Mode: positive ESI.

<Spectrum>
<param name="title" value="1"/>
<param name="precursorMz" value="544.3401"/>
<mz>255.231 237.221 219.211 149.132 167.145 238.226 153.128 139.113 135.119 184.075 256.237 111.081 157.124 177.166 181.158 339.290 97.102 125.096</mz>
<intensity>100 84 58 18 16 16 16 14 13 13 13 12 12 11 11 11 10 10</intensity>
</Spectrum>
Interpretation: Best ion formula, uncertain: C26H52NNaO7P+. A better scan would help confirm this. Retention 7.1 min.

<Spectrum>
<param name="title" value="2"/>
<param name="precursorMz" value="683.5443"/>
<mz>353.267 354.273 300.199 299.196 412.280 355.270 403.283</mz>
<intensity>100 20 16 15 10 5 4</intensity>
<assignment>"C19H38NaO4+" "" "" "" "" "" ""</assignment>
</Spectrum>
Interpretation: Ion formula C38H76NaO8+; adduct and structure open. A better scan would help confirm this. Retention 8.4 min.

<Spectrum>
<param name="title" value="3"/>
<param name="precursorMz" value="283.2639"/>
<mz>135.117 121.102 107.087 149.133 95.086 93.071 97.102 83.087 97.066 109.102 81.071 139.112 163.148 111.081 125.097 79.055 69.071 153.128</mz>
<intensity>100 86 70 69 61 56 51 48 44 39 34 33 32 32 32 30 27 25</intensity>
<assignment>"C10H15+" "C9H13+" "C8H11+" "C11H17+" "C7H11+" "C7H9+" "C7H13+" "C6H11+" "C6H9O+" "C8H13+" "" "C9H15O+" "" "C7H11O+" "C8H13O+" "C6H7+" "" "C10H17O+"</assignment>
</Spectrum>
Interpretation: Likely formula C18H34O2 ([M+H]+, ion C18H35O2+). Retention 7.6 min.

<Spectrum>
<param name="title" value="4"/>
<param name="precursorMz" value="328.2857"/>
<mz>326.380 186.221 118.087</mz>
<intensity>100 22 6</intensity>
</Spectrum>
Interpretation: Ion formula C19H38NO3+; adduct and structure open. A better scan would help confirm this. Some main peaks are unassigned, so the spectrum may be mixed. Retention 8.0 min.

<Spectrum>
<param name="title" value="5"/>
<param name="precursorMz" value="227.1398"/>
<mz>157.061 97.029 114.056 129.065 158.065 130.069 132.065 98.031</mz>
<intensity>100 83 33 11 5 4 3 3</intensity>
<assignment>"C6H9N2O3+" "C5H5O2+" "C5H8NO2+" "" "" "" "" ""</assignment>
</Spectrum>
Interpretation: Likely formula C11H18N2O3 ([M+H]+, ion C11H19N2O3+). This spectrum alone may not be enough to confirm it. Retention 4.7 min.
Chance of each structure for C11H18N2O3 [M+H]+: pentobarbital, CCCC(C)C1(CC)C(=O)NC(=O)NC1=O, p=0.30; 5-ethyl-5-pentan-3-yl-1,3-diazinane-2,4,6-trione, CCC(CC)C1(CC)C(=O)NC(=O)NC1=O, p=0.04; Amobarbital, CCC1(CCC(C)C)C(=O)N=C(O)NC1=O, p=0.04; 5-ethyl-1-pentan-2-yl-1,3-diazinane-2,4,6-trione, CCCC(C)N1C(=O)NC(=O)C(CC)C1=O, p=0.04; not listed, p=0.58

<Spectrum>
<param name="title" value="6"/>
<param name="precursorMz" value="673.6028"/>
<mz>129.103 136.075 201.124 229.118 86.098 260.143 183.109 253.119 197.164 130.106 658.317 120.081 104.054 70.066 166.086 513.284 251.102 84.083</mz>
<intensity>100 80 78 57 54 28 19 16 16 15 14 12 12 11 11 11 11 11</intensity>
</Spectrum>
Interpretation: Small ions: 120.081 C8H10N+, 86.098 C5H12N+, 70.066 C4H8N+. Retention 5.3 min.

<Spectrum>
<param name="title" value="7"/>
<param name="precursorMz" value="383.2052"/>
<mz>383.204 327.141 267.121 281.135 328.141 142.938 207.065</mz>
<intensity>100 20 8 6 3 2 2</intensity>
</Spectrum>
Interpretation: Ion formula C18H32NaO7+; adduct and structure open. A better scan would help confirm this. Retention 7.5 min.

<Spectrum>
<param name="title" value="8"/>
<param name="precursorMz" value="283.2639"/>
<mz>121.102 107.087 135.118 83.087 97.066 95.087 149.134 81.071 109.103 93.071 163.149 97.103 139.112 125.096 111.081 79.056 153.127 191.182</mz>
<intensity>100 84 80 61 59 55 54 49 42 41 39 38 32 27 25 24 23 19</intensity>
<assignment>"C9H13+" "C8H11+" "C10H15+" "C6H11+" "C6H9O+" "C7H11+" "C11H17+" "C6H9+" "" "C7H9+" "" "" "" "" "C7H11O+" "" "" ""</assignment>
</Spectrum>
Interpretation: Likely formula C18H34O2 ([M+H]+, ion C18H35O2+). Retention 9.0 min.

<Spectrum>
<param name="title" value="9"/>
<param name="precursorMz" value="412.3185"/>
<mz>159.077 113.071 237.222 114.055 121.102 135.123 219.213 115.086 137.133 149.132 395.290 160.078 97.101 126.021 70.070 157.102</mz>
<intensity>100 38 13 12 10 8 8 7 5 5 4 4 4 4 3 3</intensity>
<assignment>"C6H11N2O3+" "C5H9N2O+" "C16H29O+" "C5H8NO2+" "C9H13+" "" "C16H27+" "" "C10H17+" "" "" "" "" "" "" ""</assignment>
</Spectrum>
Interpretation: A weak lead: FA 16:1 amide of citrulline, C22H41N3O4, [M+H]+. Retention 6.9 min.

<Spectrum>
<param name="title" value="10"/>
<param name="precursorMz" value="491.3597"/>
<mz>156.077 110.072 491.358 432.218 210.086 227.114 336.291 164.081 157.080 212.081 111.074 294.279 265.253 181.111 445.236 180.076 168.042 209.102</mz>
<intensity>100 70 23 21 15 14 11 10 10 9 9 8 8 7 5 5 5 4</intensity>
<assignment>"C6H10N3O2+" "C5H8N3+" "C27H47N4O4+ (precursor)" "" "" "" "C21H38NO2+" "" "" "" "" "" "" "" "" "" "" ""</assignment>
</Spectrum>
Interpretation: A weak lead: FA 18:1 amide of carnosine, C27H46N4O4, [M+H]+. Retention 6.9 min.

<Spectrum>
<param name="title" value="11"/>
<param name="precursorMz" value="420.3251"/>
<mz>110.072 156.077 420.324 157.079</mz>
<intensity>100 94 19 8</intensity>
<assignment>"C5H8N3+" "C6H10N3O2+" "C24H42N3O3+ (precursor)" ""</assignment>
</Spectrum>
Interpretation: A weak lead: FA 18:1 amide of histidine, C24H41N3O3, [M+H]+. Retention 6.9 min.

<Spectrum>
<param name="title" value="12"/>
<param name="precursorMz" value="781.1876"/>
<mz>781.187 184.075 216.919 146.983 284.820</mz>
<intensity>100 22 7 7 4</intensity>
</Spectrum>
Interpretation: Reads as siloxane background ion. A better scan would help confirm this. Retention 10.5 min.

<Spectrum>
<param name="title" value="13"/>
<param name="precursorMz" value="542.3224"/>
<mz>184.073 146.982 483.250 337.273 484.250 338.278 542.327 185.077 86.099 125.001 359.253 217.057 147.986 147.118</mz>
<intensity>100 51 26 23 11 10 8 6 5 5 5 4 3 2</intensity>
<assignment>"C9H12O4+•" "C2H5NaO4P+" "C23H41NaO7P+" "C19H38NaO3+" "" "" "C26H50NNaO7P+ (precursor)" "" "" "" "" "" "" ""</assignment>
</Spectrum>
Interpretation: Best ion formula, uncertain: C26H50NNaO7P+. Retention 6.7 min.

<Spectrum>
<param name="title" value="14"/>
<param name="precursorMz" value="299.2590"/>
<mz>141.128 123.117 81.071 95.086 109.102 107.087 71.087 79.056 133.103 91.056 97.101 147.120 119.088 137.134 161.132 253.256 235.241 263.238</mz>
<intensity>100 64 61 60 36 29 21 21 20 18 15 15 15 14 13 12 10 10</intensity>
<assignment>"C9H17O+" "C9H15+" "" "C7H11+" "C8H13+" "C8H11+" "C5H11+" "" "" "C7H7+" "C7H13+" "" "" "C10H17+" "" "" "" "C18H31O+"</assignment>
</Spectrum>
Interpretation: Tentatively 10-Oxooctadecanoic acid, CCCCCCCCC(=O)CCCCCCCCC(=O)O (C18H34O3, [M+H]+). Retention 7.9 min.
Chance of each structure for C18H34O3 [M+H]+: 10-Oxooctadecanoic acid, CCCCCCCCC(=O)CCCCCCCCC(=O)O, p=0.65; not listed, p=0.35

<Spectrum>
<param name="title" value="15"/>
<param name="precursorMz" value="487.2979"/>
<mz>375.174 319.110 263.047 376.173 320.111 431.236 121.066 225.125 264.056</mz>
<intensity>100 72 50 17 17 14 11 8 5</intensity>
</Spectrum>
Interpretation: Tentatively CC(C)(C)c1cc2c(c(C(C)(C)C)c1)OP(=O)(O)Oc1c(cc(C(C)(C)C)cc1C(C)(C)C)C2 (C29H43O4P, [M+H]+). Retention 8.0 min.

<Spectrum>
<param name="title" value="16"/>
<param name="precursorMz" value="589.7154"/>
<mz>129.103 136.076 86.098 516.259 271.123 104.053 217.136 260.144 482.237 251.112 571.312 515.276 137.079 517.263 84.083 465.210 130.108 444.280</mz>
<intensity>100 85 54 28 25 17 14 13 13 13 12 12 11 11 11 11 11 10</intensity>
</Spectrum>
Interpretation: No annotation. Retention 5.7 min.

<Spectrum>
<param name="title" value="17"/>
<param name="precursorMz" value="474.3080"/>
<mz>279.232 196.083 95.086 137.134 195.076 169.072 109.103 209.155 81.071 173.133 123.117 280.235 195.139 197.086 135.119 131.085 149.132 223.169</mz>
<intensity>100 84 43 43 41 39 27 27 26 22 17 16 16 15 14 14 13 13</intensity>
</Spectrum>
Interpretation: Small ions: 123.117 C9H15+, 95.086 C7H11+. Retention 6.5 min.

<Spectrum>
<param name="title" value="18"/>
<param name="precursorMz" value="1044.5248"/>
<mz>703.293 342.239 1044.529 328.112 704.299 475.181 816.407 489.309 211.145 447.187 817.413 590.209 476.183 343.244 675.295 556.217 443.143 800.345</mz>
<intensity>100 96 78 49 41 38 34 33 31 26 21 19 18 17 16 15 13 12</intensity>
<assignment>"" "" "C49H74N9O16+ (precursor)" "C8H18N5O9+" "" "" "C40H58N5O13+" "" "C11H19N2O2+" "" "" "" "" "" "" "" "" "C32H50N9O15+"</assignment>
</Spectrum>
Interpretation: Best ion formula, uncertain: C49H74N9O16+. Retention 4.8 min.

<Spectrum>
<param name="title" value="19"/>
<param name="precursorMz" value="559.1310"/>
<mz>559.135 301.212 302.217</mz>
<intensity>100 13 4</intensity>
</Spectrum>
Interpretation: Reads as siloxane background ion. A better scan would help confirm this. Retention 8.9 min.

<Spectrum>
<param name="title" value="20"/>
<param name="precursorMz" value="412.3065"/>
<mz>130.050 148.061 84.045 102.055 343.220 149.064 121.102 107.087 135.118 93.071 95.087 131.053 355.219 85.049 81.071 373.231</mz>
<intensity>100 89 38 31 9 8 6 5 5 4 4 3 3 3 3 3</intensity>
<assignment>"C5H8NO3+" "C5H10NO4+" "C4H6NO+" "C4H8NO2+" "" "" "C9H13+" "C8H11+" "C10H15+" "" "" "" "" "" "" ""</assignment>
</Spectrum>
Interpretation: A weak lead: FA 18:1 amide of glutamic acid, C23H41NO5, [M+H]+. Retention 7.8 min.

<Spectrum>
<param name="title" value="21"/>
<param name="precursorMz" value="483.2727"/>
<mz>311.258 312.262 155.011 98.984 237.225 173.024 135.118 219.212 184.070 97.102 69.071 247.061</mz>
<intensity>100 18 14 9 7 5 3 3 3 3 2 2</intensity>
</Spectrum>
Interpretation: Ion formula C22H44O9P+; adduct and structure open. Retention 6.6 min.

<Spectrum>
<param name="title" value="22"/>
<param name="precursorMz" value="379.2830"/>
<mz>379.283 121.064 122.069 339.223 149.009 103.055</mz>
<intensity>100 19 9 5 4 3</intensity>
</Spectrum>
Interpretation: Ion formula C21H40NaO4+; adduct and structure open. Another ion of the same compound would help confirm this. Retention 8.6 min.

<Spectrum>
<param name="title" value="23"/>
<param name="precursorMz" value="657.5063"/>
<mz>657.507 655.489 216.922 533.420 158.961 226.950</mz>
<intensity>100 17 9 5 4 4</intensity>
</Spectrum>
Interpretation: Ion formula C39H70NaO6+; adduct and structure open. A better scan would help confirm this. Retention 10.9 min.

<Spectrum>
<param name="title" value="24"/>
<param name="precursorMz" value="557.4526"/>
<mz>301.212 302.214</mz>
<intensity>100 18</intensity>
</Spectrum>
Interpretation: Best ion formula, uncertain: C31H61N2O6+. A better scan would help confirm this. Retention 8.9 min.

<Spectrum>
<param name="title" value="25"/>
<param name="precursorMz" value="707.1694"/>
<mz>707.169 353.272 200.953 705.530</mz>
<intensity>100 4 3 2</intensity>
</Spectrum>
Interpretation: Reads as siloxane background ion. A better scan would help confirm this. Retention 10.0 min.

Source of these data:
Source given for the study: food metagenome
Instrument: maXis
This injection: material: beef; extract: ethanol; method: C18 reversed-phase UHPLC, maXis Impact, positive mode
Study: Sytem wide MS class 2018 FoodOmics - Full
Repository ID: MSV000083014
